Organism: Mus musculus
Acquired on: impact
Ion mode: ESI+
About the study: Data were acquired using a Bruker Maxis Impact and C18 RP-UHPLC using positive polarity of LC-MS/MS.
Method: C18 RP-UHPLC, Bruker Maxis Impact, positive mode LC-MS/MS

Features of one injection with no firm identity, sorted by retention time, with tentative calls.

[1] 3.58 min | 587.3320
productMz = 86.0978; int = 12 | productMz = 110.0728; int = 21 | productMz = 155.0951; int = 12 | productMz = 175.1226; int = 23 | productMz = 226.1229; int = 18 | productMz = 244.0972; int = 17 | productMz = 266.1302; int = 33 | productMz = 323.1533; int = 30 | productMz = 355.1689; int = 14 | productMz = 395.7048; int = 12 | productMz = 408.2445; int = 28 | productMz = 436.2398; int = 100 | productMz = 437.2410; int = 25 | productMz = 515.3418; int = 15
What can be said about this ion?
Small ions: 86.0978 C5H12N+. No confident formula. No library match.

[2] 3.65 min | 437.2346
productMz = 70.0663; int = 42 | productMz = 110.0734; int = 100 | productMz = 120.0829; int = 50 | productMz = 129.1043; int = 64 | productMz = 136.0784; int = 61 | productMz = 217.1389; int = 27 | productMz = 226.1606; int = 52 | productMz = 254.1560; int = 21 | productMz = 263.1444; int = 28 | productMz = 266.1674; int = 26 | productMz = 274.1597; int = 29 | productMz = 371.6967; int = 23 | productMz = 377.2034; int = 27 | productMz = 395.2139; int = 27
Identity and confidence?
Small ions: 70.0663 C4H8N+. No confident formula. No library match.

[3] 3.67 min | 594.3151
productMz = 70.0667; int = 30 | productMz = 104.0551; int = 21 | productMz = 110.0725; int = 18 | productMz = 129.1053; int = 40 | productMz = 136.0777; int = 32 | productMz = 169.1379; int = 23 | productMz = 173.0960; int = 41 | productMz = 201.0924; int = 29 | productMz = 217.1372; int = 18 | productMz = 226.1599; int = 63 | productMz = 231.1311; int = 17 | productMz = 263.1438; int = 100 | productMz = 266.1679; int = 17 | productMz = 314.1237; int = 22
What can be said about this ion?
Likely formula C28H43N5O9 ([M+H]+, ion C28H44N5O9+). This scan alone may not settle the call. Estimated probability 0.90.
Assigned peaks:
263.1438 C19H19O+
226.1599 C16H20N+
201.0924 C13H13O2+
173.0960 C12H13O+
70.0667 C4H8N+

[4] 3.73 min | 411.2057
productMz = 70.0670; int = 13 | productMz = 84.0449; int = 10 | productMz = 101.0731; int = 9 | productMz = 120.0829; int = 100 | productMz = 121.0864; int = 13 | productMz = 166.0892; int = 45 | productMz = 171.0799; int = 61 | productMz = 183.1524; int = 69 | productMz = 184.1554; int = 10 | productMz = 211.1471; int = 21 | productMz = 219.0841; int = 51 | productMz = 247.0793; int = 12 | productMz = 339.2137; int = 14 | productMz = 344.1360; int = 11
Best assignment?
Small ions: 84.0449 C4H6NO+, 70.0670 C4H8N+. No confident formula. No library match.

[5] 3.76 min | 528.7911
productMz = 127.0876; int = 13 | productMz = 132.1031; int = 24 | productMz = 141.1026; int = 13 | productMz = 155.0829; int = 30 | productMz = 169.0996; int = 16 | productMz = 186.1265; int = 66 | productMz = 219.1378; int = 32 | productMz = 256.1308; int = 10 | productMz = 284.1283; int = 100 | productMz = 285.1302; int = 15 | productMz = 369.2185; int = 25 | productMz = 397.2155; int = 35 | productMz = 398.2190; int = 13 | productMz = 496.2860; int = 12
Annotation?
No confident formula. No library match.

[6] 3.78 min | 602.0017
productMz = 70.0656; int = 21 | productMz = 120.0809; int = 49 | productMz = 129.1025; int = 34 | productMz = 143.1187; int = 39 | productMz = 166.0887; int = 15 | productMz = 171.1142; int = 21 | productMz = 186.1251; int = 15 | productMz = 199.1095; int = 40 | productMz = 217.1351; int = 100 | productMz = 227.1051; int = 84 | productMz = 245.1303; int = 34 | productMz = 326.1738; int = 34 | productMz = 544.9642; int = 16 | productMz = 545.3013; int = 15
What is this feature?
Small ions: 70.0656 C4H8N+. No confident formula. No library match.

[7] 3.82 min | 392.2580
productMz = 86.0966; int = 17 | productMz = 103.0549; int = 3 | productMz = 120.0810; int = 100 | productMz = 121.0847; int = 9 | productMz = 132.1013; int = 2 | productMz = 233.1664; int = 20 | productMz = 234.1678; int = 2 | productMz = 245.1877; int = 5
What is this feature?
Tentatively Phe-Ile-Leu, CCC(C)C(NC(=O)C(N)Cc1ccccc1)C(=O)NC(CC(C)C)C(=O)O or a related isomer (C21H33N3O4, [M+H]+). Estimated probability 0.52.
Assigned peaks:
233.1664 C14H21N2O+
120.0810 C8H10N+
86.0966 C5H12N+

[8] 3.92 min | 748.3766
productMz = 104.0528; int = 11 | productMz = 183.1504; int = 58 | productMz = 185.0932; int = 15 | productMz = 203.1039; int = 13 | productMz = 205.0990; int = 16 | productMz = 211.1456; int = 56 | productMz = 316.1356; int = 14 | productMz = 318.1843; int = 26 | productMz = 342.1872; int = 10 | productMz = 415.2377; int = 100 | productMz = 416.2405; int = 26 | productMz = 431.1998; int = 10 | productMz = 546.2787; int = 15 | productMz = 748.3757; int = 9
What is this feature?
Tentatively CSCCC(NC(=O)C(NC(=O)C(N)C(C)O)C(C)O)C(=O)N1CCCC1C(=O)NC(CC(C)C)C(=O)NC(Cc1c[nH]c2ccccc12)C(=O)O or a related isomer (C35H53N7O9S, [M+H]+). Likely class: Carboxylic acids and derivatives. Estimated probability 0.56.
Assigned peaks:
748.3757 C35H54N7O9S+ precursor
185.0932 C8H13N2O3+
183.1504 C10H19N2O+
104.0528 C4H10NS+
Candidates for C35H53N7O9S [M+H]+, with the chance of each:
CSCCC(NC(=O)C(NC(=O)C(N)C(C)O)C(C)O)C(=O)N1CCCC1C(=O)NC(CC(C)C)C(=O)NC(Cc1c[nH]c2ccccc12)C(=O)O: 56%
CCC(C)C(NC(=O)C1CCCN1C(=O)C(CCSC)NC(=O)C(NC(=O)C(N)C(C)O)C(C)O)C(=O)NC(Cc1c[nH]c2ccccc12)C(=O)O (in silico): 5%
none of these: 39%

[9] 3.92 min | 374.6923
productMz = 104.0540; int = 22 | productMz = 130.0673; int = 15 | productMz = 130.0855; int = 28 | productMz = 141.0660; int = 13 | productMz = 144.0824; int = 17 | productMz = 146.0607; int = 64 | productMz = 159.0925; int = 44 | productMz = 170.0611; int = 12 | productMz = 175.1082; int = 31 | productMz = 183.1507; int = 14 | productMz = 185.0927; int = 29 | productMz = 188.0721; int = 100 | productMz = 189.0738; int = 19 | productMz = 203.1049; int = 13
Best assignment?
No confident formula. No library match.

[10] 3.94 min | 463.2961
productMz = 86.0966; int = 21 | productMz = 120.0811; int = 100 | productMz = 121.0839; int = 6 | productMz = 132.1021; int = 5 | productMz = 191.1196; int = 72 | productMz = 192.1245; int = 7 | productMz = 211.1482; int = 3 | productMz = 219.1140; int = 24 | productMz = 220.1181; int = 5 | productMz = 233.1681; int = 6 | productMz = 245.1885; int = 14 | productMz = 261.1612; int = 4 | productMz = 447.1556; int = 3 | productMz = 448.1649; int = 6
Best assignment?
Likely formula C24H38N4O5 ([M+H]+, ion C24H39N4O5+). Likely class: Polypeptides. This scan alone may not settle the call. Estimated probability 0.92.
Assigned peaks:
261.1612 C15H21N2O2+
219.1140 C12H15N2O2+
191.1196 C11H15N2O+
132.1021 C6H14NO2+
120.0811 C8H10N+
86.0966 C5H12N+
Candidates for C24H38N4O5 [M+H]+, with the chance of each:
CC(C)CC(NC(=O)C(CC(C)C)NC(=O)C(Cc1ccccc1)NC(=O)C(C)N)C(=O)O (in silico): 8%
CCC(C)C(NC(=O)C(CC(C)C)NC(=O)C(Cc1ccccc1)NC(=O)C(C)N)C(=O)O (in silico): 3%
none of these: 89%

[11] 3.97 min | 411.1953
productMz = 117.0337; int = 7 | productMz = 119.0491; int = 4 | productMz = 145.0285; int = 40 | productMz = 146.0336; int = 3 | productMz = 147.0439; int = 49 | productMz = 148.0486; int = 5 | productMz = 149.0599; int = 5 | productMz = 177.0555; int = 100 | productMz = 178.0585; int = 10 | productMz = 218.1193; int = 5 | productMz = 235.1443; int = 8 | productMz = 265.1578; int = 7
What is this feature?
Likely COc1cc(C=CC(=O)NCCCCNC(=O)C=Cc2ccc(O)cc2)ccc1O (C23H26N2O5, [M+H]+). Likely class: Cinnamic acids and derivatives. Estimated probability 0.72.
Assigned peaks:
265.1578 C19H21O+
235.1443 C13H19N2O2+
218.1193 C13H16NO2+
177.0555 C10H9O3+ feruloyl acylium
149.0599 C9H9O2+
147.0439 C9H7O2+ coumaroyl acylium
145.0285 C9H5O2+
119.0491 C8H7O+
117.0337 C8H5O+
Candidates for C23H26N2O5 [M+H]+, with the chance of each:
COc1cc(C=CC(=O)NCCCCNC(=O)C=Cc2ccc(O)cc2)ccc1O: 72%
Coumaroyl feruloylputrescine, COc1cc(C=CC(=O)N(CCCCN)C(=O)C=Cc2ccc(O)cc2)ccc1O: 4%
none of these: 24%

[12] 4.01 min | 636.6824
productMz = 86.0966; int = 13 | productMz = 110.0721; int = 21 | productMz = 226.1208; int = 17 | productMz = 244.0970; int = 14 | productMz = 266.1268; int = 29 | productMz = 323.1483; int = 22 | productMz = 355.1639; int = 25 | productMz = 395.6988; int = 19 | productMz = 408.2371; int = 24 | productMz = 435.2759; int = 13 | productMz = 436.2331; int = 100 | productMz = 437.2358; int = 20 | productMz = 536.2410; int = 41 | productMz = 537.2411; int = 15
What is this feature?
Small ions: 86.0966 C5H12N+. No confident formula. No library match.

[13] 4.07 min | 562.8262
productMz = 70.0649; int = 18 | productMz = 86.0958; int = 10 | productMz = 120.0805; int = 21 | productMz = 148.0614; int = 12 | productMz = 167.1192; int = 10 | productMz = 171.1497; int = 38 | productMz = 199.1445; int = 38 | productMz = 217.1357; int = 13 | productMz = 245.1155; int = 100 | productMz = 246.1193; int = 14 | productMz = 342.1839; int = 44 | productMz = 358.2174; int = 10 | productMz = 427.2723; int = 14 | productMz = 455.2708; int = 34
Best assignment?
Small ions: 86.0958 C5H12N+, 70.0649 C4H8N+. No confident formula. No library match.

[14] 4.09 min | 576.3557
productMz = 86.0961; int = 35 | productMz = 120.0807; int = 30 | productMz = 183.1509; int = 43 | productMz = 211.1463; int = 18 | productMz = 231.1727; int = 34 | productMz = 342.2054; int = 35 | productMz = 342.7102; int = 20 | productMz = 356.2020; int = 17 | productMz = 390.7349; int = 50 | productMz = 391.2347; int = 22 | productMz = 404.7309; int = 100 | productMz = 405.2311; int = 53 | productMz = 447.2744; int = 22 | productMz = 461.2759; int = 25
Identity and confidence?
Small ions: 86.0961 C5H12N+. No confident formula. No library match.

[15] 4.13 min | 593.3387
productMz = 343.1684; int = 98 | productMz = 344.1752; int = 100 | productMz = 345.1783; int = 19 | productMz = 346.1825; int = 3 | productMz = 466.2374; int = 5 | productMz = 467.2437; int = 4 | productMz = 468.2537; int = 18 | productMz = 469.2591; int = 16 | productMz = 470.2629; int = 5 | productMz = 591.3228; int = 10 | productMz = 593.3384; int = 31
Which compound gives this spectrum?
Likely formula C33H44N4O6 ([M+H]+, ion C33H45N4O6+). Likely class: Tetrapyrroles and derivatives. Estimated probability 0.88.
Assigned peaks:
593.3384 C33H45N4O6+ precursor
469.2591 C28H37O6+
344.1752 C22H22N3O+
Candidates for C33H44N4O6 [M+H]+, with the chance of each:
CCC1=C(C)C(=O)NC1CC1=NC(=Cc2[nH]c(CC3NC(=O)C(CC)C3C)c(C)c2CCC(=O)O)C(CCC(=O)O)=C1C (in silico): 12%
CCC=C(C)C(Cc1[nH]c(C=C2N=C(CC3NC(=O)C(C)=C3CC)C(C)=C2CCC(=O)O)c(CCC(=O)O)c1C)NC=O: 4%
none of these: 84%
